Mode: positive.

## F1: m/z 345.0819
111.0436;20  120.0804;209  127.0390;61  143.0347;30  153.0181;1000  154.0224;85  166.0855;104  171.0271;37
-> Fragments with one fitting formula: 127.0390 C6H7O3+, 120.0804 C8H10N+. It comes off at 0.5 min.

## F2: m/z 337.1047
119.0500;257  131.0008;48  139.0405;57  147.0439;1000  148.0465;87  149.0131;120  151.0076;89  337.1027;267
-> Likely Diethylene glycol dibenzoate, O=C(OCCOCCOC(=O)c1ccccc1)c1ccccc1 (C18H18O5, [M+Na]+). Another ion of the same compound would help confirm this. (p = 0.79). It comes off at 1.6 min.
Fragment ions: 147.0439 C9H7O2+ | 337.1027 C18H18NaO5+ precursor

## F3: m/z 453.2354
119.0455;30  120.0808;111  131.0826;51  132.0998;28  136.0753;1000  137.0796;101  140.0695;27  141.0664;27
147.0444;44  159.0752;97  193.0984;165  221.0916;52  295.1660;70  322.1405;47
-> Best ion formula, uncertain: C19H38N2O8P+. Another ion of the same compound would help confirm this. (p = 0.54). It comes off at 3.3 min.
Fragment ions: 120.0808 C8H10N+ | 136.0753 C8H10NO+ | 147.0444 C9H7O2+ | 159.0752 C6H11N2O3+ | 193.0984 C8H18O3P+ | 221.0916 C11H13N2O3+ | 295.1660 C13H28O5P+ | 322.1405 C13H25NO6P+

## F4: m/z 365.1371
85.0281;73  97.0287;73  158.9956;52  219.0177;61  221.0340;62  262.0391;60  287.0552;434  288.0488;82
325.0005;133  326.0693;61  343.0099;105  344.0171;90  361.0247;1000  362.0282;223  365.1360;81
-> Best ion formula, uncertain: C20H22NaO5+. Another ion of the same compound would help confirm this. Some main peaks are unassigned, so the spectrum may be mixed. It comes off at 3.9 min.

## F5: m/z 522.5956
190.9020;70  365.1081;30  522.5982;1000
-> Best ion formula, uncertain: C36H76N+. This scan alone may not settle the call. It comes off at 11.2 min.

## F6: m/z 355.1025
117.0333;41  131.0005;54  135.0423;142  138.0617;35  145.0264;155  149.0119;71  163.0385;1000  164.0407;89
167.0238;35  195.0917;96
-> Ion C16H19O9+, likely [M+H]+ of C16H18O9; structure open. This scan alone may not settle the call. (p = 0.88). It comes off at 2.3 min.
Possible structures for C16H18O9 [M+H]+ (probability): 31% Chlorogenic Acid, O=C(C=Cc1ccc(O)c(O)c1)OC1CC(O)(C(=O)O)CC(O)C1O | 9% Scopolin, COc1cc2ccc(=O)oc2cc1OC1OC(CO)C(O)C(O)C1O | 4% Magnolioside, COc1cc2oc(=O)ccc2cc1OC1OC(CO)C(O)C(O)C1O | 56% not listed
Fragment ions: 117.0333 C8H5O+ | 163.0385 C9H7O3+

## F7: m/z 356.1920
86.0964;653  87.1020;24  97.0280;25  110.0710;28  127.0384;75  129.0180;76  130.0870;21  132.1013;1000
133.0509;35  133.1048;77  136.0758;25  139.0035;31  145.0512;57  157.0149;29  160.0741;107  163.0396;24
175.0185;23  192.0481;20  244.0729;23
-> Best ion formula, uncertain: C15H26N5O5+. This spectrum alone may not be enough to confirm it. (p = 0.55). It comes off at 0.4 min.
Possible structures for C15H25N5O5 [M+H]+ (probability): 13% CC(C)C(NC(=O)C(NC(=O)C(N)Cc1cnc[nH]1)C(C)O)C(=O)O | 87% not listed
Fragment ions: 86.0964 C5H12N+ | 127.0384 C6H7O3+ | 129.0180 C5H5O4+ | 132.1013 C6H14NO2+ | 145.0512 C7H5N4+ | 160.0741 C8H8N4+•

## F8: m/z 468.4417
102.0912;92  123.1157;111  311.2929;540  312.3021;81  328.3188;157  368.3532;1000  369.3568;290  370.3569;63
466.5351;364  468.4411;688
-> Composition C29H58NO3+; not identified further. This scan alone may not settle the call. It comes off at 8.5 min.

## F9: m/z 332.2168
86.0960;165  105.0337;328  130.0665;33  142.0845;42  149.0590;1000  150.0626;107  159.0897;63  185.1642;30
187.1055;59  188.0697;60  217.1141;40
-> Best ion formula, uncertain: C15H30N3O5+. This scan alone may not settle the call. (p = 0.69). It comes off at 0.9 min.
Fragment ions: 86.0960 C5H12N+ | 105.0337 C7H5O+ | 149.0590 C9H9O2+

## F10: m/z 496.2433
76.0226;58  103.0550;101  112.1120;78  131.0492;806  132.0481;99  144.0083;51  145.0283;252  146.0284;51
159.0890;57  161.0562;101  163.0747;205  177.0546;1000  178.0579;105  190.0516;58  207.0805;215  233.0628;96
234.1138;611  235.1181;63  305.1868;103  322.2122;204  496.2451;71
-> Ion C27H34N3O6+, likely [M+H]+ of C27H33N3O6; structure open. (p = 0.74). It comes off at 4.1 min.
Fragment ions: 112.1120 C7H14N+ | 131.0492 C9H7O+ | 145.0283 C9H5O2+ | 161.0562 C5H9N2O4+ | 163.0747 C10H11O2+ | 177.0546 C10H9O3+ | 207.0805 C15H11O+ | 234.1138 C16H14N2+• | 305.1868 C20H23N3+• | 322.2122 C17H28N3O3+ | 496.2451 C27H34N3O6+ precursor

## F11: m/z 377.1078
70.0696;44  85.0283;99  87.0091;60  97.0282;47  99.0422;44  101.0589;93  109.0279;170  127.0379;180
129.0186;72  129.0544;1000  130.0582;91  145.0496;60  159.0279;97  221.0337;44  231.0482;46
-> Tentatively Furaneol 4-(6-malonylglucoside), CC1=C(OC2OC(COC(=O)CC(=O)O)C(O)C(O)C2O)C(=O)C(C)O1 or a related isomer (C15H20O11, [M+H]+). (p = 0.54). It comes off at 2.7 min.
Possible structures for C15H20O11 [M+H]+ (probability): 54% Furaneol 4-(6-malonylglucoside), CC1=C(OC2OC(COC(=O)CC(=O)O)C(O)C(O)C2O)C(=O)C(C)O1 | 5% CC1=C(OC2OC(COC(=O)CC(=O)O)C(O)C(O)C2O)OC(C)C1=O | 41% not listed
Fragment ions: 85.0283 C4H5O2+ | 97.0282 C5H5O2+ | 101.0589 C5H9O2+ | 109.0279 C6H5O2+ | 127.0379 C6H7O3+ | 129.0186 C5H5O4+ | 129.0544 C6H9O3+ | 145.0496 C6H9O4+ | 159.0279 C6H7O5+ | 231.0482 C9H11O7+

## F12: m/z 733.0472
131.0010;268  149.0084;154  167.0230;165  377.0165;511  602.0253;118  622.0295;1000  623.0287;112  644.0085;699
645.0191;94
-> Tentative formulas, best first: C21H27NaO25P+ 0.19. It comes off at 0.2 min.

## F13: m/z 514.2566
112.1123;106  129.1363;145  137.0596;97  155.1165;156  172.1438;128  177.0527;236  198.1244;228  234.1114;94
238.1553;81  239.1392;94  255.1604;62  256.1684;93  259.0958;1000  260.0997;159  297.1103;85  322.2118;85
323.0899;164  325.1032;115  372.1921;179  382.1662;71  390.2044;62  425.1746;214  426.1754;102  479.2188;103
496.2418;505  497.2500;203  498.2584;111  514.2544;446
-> Best ion formula, uncertain: C27H36N3O7+. (p = 0.65). It comes off at 3.4 min.
Fragment ions: 112.1123 C7H14N+ | 137.0596 C8H9O2+ | 155.1165 C8H15N2O+ | 172.1438 C8H18N3O+ | 177.0527 C8H7N3O2+• | 234.1114 C13H16NO3+ | 239.1392 C12H19N2O3+ | 256.1684 C17H22NO+ | 259.0958 C15H15O4+ | 297.1103 C18H17O4+ | 322.2118 C17H28N3O3+ | 323.0899 C19H15O5+ | 325.1032 C14H17N2O7+ | 390.2044 C25H28NO3+ | 496.2418 C27H34N3O6+ (loss of H2O) | 497.2500 C27H35N3O6+• | 514.2544 C27H36N3O7+ precursor

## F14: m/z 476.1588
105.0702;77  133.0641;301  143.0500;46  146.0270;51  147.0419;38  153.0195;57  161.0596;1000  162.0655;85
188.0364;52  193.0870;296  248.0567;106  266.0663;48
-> Best ion formula, uncertain: C20H30NO10S+. (p = 0.69). It comes off at 3.2 min.
Fragment ions: 105.0702 C8H9+ | 133.0641 C9H9O+ | 161.0596 C10H9O2+ | 188.0364 C7H10NO3S+ | 193.0870 C14H11N+• | 248.0567 C9H14NO5S+ | 266.0663 C12H12NO6+

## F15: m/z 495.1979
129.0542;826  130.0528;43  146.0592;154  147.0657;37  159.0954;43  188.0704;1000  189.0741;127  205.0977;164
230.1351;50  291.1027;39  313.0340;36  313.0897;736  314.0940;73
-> Fragments with one fitting formula: 129.0542 C6H9O3+. It comes off at 0.8 min.

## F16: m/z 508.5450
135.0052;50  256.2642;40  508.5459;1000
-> Best ion formula, uncertain: C34H70NO+. This scan alone may not settle the call. It comes off at 12.0 min.

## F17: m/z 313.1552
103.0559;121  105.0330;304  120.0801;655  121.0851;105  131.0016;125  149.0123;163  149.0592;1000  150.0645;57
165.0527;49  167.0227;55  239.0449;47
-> Tentatively Phe-Phe, NC(Cc1ccccc1)C(=O)NC(Cc1ccccc1)C(=O)O or a related isomer (C18H20N2O3, [M+H]+). (p = 0.62). It comes off at 3.7 min.
Possible structures for C18H20N2O3 [M+H]+ (probability): 62% Phe-Phe, NC(Cc1ccccc1)C(=O)NC(Cc1ccccc1)C(=O)O | 4% NC(Cc1ccccc1)C(=O)NCCOC(=O)c1ccccc1 (in silico) | 34% not listed
Fragment ions: 105.0330 C7H5O+ | 120.0801 C8H10N+ | 149.0592 C9H9O2+

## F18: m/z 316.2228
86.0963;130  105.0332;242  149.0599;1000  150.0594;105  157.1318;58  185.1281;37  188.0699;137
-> Ion C15H30N3O4+, likely [M+H]+ of C15H29N3O4; structure open. This scan alone may not settle the call. (p = 0.91). It comes off at 3.5 min.
Possible structures for C15H29N3O4 [M+H]+ (probability): 7% Ala-Ile-Ile, CCC(C)C(NC(=O)C(NC(=O)C(C)N)C(C)CC)C(=O)O | 5% Ala-Ile-Leu, CCC(C)C(NC(=O)C(C)N)C(=O)NC(CC(C)C)C(=O)O | 4% Ala-Leu-Ile, CCC(C)C(NC(=O)C(CC(C)C)NC(=O)C(C)N)C(=O)O | 3% Ala-Leu-Leu, CC(C)CC(NC(=O)C(CC(C)C)NC(=O)C(C)N)C(=O)O | 81% not listed
Fragment ions: 86.0963 C5H12N+ | 105.0332 C7H5O+ | 149.0599 C9H9O2+

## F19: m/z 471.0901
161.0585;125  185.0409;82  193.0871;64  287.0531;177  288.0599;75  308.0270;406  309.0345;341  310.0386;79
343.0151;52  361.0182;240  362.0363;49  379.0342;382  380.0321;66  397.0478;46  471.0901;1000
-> Likely Kaempferol-3-O-glucoside, O=c1c(OC2OC(CO)C(O)C(O)C2O)c(-c2ccc(O)cc2)oc2cc(O)cc(O)c12 or a close isomer (C21H20O11, [M+Na]+). (p = 0.77). It comes off at 4.0 min.
Possible structures for C21H20O11 [M+Na]+ (probability): 40% Kaempferol-3-O-glucoside, O=c1c(OC2OC(CO)C(O)C(O)C2O)c(-c2ccc(O)cc2)oc2cc(O)cc(O)c12 | 9% O=c1cc2oc(-c3ccc(O)c(O)c3)c(OC3OC(CO)C(O)C(O)C3O)cc-2c(O)c1 | 5% O=c1c(OCC2OC(O)C(O)C(O)C2O)c(-c2ccc(O)cc2)oc2cc(O)cc(O)c12 | 46% not listed
Fragment ions: 161.0585 C10H9O2+ | 185.0409 C6H10NaO5+ | 287.0531 C15H11O6+ | 288.0599 C13H13NaO6+• | 308.0270 C15H9NaO6+• | 309.0345 C15H10NaO6+ | 361.0182 C16H9O10+ | 380.0321 C14H13NaO11+• | 471.0901 C21H20NaO11+ precursor

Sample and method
Source given for the study: food metagenome
Instrument: maXis
Sample metadata: method: C18 reverse phase, positive ESI, maXis Impact HD; extract: ethanol-water; material: beverage
Data set: GFOP - Food - Plate1-26;28
Keywords: Food, Global FoodOmics, GFOP, Beverage
